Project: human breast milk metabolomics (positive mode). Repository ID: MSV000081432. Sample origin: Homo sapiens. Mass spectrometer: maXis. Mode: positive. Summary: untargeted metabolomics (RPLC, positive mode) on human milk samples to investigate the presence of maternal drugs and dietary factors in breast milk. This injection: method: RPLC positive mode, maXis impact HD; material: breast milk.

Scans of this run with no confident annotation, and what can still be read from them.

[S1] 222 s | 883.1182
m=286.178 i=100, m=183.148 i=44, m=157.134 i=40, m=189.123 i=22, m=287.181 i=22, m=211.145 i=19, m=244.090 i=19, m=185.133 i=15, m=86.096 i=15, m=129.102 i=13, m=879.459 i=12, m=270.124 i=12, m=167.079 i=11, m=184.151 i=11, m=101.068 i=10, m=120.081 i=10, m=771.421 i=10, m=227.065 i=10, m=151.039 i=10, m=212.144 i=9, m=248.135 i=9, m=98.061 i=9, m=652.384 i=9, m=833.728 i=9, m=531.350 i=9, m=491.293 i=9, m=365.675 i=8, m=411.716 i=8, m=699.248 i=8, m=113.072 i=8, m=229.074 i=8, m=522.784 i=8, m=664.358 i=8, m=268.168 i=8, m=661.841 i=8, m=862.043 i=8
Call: Low-mass fragments fit 120.081 C8H10N+, 113.072 C5H9N2O+, 86.096 C5H12N+. Formula: undetermined. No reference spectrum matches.

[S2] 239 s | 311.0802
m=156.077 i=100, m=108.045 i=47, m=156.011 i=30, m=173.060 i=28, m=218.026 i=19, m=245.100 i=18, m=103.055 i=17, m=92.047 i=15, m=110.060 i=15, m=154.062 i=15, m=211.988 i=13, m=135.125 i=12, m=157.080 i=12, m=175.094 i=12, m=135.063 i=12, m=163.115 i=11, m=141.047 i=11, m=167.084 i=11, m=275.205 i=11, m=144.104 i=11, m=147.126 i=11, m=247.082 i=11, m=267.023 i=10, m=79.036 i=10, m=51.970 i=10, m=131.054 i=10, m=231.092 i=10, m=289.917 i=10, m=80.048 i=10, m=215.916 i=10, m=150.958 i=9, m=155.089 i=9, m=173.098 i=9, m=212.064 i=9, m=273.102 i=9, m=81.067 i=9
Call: Likely Sulfadimethoxine, COc1cc(NS(=O)(=O)c2ccc(N)cc2)nc(OC)n1 (C12H14N4O4S, [M+H]+). Class: Benzene and substituted derivatives.
Chance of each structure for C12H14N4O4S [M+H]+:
Sulfadimethoxine, COc1cc(NS(=O)(=O)c2ccc(N)cc2)nc(OC)n1: 0.79
sulphamoprine, COc1cc(OC)nc(NS(=O)(=O)c2ccc(N)cc2)n1: 0.14
Sulfadoxine, COc1ncnc(NS(=O)(=O)c2ccc(N)cc2)c1OC: 0.04
something else: 0.03
Assigned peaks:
80.048 C5H6N+
103.055 C8H7+
108.045 C6H6NO+
110.060 C6H8NO+
131.054 C6H11OS+
141.047 C6H9N2S+
154.062 C6H8N3O2+
155.089 C9H15S+
156.011 C6H6NO2S+
156.077 C6H10N3O2+
218.026 C11H8NO2S+
247.082 C11H11N4O3+

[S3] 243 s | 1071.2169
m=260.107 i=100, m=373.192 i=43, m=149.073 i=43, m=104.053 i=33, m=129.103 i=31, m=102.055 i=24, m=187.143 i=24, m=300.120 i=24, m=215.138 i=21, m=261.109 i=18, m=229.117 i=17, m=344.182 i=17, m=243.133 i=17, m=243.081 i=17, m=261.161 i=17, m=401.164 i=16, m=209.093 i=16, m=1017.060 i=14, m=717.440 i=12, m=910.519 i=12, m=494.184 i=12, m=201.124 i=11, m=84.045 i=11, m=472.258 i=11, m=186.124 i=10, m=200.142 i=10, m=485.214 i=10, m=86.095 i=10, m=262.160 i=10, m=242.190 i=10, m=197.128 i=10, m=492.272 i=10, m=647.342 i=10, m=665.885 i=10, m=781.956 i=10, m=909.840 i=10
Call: Low-mass fragments fit 102.055 C4H8NO2+, 84.045 C4H6NO+. Formula: undetermined. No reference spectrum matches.

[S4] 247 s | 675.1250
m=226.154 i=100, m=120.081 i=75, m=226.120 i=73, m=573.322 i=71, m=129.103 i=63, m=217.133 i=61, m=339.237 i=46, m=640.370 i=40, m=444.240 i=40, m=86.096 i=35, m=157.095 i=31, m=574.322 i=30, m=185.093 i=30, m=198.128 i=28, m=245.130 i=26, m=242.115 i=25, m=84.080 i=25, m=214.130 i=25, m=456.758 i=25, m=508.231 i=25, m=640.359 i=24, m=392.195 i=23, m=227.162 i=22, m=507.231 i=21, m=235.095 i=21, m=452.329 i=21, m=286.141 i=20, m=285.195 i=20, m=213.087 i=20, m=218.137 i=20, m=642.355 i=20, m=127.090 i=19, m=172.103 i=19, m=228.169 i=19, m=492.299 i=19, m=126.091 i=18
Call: Low-mass fragments fit 86.096 C5H12N+, 84.080 C5H10N+. Formula: undetermined. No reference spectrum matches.

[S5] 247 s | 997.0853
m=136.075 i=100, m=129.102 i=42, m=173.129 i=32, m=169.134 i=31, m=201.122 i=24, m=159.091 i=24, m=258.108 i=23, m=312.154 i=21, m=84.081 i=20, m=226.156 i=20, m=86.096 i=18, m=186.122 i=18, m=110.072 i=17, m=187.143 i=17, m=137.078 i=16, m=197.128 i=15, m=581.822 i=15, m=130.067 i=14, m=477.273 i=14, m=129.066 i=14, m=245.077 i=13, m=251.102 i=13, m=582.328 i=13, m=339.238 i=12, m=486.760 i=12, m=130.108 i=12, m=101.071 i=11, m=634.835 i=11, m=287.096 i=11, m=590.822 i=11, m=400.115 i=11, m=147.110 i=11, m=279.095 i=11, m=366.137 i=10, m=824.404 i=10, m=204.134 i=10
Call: Low-mass fragments fit 101.071 C4H9N2O+, 86.096 C5H12N+, 84.081 C5H10N+. Formula: undetermined. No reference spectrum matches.

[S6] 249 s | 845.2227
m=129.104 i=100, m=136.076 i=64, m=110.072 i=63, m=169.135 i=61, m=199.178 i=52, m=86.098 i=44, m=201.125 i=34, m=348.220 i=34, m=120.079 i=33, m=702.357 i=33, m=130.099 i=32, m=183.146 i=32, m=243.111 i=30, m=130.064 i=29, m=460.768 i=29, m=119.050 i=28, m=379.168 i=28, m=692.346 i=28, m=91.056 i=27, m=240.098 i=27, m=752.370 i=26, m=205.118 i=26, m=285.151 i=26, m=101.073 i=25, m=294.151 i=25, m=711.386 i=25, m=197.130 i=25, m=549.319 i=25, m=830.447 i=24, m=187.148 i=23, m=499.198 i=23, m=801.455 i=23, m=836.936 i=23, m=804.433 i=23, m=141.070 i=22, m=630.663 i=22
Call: Low-mass fragments fit 169.135 C9H17N2O+, 101.073 C4H9N2O+, 86.098 C5H12N+. Formula: undetermined. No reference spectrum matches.

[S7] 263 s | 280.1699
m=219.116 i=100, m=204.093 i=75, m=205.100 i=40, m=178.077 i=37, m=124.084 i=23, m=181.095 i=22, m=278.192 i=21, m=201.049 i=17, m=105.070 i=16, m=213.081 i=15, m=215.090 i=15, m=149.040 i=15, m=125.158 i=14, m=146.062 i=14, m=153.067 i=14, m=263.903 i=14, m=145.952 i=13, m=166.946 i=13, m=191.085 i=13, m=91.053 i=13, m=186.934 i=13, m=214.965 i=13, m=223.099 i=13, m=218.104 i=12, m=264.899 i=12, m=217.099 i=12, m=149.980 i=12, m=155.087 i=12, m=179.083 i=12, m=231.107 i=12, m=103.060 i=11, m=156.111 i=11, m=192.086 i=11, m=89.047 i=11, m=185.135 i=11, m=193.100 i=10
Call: Likely formula C19H21NO ([M+H]+, ion C19H22NO+).

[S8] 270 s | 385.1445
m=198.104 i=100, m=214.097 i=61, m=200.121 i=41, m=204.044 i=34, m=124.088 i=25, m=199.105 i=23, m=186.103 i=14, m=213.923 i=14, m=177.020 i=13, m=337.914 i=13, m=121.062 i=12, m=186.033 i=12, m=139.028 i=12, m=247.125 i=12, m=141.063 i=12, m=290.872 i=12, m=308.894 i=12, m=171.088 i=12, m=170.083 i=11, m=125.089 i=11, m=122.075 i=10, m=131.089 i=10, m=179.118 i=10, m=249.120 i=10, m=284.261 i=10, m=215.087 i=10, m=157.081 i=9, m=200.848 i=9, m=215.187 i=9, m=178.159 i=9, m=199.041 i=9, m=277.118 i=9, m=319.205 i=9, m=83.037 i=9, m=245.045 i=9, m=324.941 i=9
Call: Likely formula C18H20N6O2S ([M+H]+, ion C18H21N6O2S+). This scan alone may not settle the call.
Chance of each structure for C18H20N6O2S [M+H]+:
Cc1cc(C)nc(Nc2ccc(S(=O)(=O)Nc3nc(C)cc(C)n3)cc2)n1 (in silico): 0.14
something else: 0.86
Assigned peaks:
122.075 C3H12N3S+
124.088 C6H10N3+
131.089 C7H15S+
157.081 C7H13N2S+
171.088 C6H11N4O2+
179.118 C10H15N2O+
186.103 C11H12N3+
214.097 C12H12N3O+
277.118 C15H13N6+

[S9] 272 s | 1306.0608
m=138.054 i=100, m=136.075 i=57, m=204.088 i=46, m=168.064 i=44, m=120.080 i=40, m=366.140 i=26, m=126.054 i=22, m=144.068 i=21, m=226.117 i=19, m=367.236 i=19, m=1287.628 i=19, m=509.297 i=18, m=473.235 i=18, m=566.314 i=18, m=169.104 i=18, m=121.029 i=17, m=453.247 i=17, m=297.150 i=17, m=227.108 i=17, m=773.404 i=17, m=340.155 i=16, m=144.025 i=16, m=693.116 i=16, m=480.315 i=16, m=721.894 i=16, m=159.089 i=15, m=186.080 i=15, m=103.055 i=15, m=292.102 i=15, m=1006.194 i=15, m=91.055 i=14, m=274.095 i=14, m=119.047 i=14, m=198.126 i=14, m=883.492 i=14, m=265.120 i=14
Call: Low-mass fragments fit 103.055 C8H7+, 91.055 C7H7+. Formula: undetermined. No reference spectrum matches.

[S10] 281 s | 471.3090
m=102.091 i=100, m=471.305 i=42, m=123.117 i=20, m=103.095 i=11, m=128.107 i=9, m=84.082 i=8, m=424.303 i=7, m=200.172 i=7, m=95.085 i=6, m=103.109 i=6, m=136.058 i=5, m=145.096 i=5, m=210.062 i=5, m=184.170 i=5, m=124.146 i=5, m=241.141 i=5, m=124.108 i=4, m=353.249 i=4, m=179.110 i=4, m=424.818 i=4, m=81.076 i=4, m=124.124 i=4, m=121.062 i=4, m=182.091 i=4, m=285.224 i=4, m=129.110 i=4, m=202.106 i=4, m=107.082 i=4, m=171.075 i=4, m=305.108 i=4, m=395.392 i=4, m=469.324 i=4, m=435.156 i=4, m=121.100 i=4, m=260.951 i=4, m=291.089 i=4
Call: Likely formula C24H42N2O7 ([M+H]+, ion C24H43N2O7+). This scan alone may not settle the call.
Assigned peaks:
84.082 C5H10N+
95.085 C7H11+
102.091 C5H12NO+
121.062 C3H9N2O3+
123.117 C9H15+
128.107 C7H14NO+
184.170 C11H22NO+
210.062 C6H12NO7+
241.141 C8H21N2O6+
471.305 C24H43N2O7+ (precursor)

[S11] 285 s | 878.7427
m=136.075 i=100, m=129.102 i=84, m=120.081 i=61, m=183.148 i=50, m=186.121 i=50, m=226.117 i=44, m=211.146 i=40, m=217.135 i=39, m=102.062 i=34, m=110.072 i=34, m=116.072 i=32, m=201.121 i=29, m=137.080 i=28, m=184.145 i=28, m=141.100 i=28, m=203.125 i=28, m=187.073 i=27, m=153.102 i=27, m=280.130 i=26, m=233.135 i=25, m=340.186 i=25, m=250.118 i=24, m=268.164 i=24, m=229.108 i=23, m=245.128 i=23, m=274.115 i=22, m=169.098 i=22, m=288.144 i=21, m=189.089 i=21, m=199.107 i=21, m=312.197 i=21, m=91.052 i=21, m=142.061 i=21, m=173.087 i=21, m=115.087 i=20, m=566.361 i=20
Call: Low-mass fragments fit 116.072 C5H10NO2+, 115.087 C5H11N2O+. Formula: undetermined. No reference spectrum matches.

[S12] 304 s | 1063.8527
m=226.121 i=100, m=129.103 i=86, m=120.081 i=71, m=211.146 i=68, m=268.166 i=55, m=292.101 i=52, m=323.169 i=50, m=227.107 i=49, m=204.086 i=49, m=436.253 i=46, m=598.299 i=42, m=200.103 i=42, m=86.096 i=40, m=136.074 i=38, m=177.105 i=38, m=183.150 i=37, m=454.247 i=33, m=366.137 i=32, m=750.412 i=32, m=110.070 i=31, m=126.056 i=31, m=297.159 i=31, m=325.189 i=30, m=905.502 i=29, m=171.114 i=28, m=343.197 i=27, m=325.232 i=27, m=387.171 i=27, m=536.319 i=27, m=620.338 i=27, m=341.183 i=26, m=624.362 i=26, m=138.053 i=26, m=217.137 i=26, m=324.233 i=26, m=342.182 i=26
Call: Low-mass fragments fit 120.081 C8H10N+, 86.096 C5H12N+. Formula: undetermined. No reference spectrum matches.

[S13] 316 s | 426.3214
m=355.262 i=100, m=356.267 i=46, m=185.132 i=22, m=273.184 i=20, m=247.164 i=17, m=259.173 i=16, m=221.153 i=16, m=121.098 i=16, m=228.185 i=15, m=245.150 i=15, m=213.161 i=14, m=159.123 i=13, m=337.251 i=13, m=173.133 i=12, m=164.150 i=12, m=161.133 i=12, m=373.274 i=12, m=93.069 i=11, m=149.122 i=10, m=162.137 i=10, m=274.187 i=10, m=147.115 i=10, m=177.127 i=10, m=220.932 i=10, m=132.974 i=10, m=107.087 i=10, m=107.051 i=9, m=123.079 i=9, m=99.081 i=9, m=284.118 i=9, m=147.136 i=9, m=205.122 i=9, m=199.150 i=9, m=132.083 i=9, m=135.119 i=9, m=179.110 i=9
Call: Tentatively cholic acid, CC(CCC(=O)O)C1CCC2C3C(O)CC4CC(O)CCC4(C)C3CC(O)C12C or a related isomer (C24H40O5, [M+NH4]+). Much of the strong signal is not assigned to this ion.

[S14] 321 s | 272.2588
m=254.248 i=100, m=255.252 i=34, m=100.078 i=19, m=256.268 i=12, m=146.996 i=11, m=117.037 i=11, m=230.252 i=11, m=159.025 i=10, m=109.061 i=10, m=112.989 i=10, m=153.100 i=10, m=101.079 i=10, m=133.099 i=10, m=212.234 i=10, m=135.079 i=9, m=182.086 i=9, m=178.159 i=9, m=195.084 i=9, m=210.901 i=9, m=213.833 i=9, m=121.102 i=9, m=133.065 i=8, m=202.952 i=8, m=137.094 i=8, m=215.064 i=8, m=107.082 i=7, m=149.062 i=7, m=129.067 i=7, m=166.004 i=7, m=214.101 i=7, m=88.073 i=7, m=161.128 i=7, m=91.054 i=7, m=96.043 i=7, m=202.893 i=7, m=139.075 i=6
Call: The ion is C16H34NO2+. Much of the strong signal is not assigned to this ion.

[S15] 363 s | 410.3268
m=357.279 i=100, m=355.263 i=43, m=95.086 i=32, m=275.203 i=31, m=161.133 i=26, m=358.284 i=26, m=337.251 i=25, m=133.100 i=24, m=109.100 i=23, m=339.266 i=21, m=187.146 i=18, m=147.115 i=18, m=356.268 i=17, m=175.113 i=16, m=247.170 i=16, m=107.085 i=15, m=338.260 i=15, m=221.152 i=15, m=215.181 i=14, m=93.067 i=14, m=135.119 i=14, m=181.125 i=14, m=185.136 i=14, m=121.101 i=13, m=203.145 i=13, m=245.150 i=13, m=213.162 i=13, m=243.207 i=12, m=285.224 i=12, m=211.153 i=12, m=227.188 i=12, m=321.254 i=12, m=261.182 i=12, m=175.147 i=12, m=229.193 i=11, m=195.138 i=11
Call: Likely formula C24H40O4 ([M+NH4]+, ion C24H44NO4+). Class: Steroids and steroid derivatives.
Assigned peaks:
95.086 C7H11+
107.085 C8H11+
109.100 C8H13+
121.101 C9H13+
133.100 C10H13+
161.133 C12H17+
175.113 C12H15O+
175.147 C13H19+
195.138 C12H19O2+
203.145 C14H19O+
213.162 C16H21+
215.181 C16H23+
221.152 C14H21O2+
339.266 C24H35O+
357.279 C24H37O2+

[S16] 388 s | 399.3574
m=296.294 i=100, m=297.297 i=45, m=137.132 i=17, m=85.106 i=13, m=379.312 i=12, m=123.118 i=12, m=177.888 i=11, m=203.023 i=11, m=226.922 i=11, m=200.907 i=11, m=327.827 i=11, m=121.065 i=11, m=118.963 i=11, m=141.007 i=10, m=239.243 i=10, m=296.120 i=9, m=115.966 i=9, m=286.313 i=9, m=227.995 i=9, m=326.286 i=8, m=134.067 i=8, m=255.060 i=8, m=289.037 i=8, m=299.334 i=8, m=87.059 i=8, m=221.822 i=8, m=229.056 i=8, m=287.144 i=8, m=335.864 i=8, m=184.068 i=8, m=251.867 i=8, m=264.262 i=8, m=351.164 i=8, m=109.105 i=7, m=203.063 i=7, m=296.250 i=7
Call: Tentative composition C23H47N2O3+.
Chance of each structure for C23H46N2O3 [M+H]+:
pendecamaine, CCCCCCCCCCCCCCCC(=O)NCCC[N+](C)(C)CC(=O)[O-]: 0.47
something else: 0.53
Assigned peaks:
121.065 C8H9O+
123.118 C9H15+
137.132 C10H17+
286.313 C18H40NO+
296.294 C19H38NO+
299.334 C20H43O+
